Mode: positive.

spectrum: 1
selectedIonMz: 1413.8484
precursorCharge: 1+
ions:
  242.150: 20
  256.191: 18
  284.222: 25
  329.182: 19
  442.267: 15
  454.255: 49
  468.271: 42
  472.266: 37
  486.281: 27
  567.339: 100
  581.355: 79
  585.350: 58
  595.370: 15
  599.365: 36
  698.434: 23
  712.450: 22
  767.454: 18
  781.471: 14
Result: Ion formula probably C66H117N12O21+. Another ion of the same compound would help confirm this. Much of the strong signal is not assigned to this ion. RT 426 s.

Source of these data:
Organism: Albidiferax sp. OV413
Instrument: Q Exactive
Preparation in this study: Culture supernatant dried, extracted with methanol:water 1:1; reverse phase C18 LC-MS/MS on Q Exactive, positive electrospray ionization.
Material: culture supernatant
Method: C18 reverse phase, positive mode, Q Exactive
Strain: Albidiferax sp. OV413
Medium: R2A
Extract: methanol-water (1:1)
Study: Populus trees 153 microbial isolates
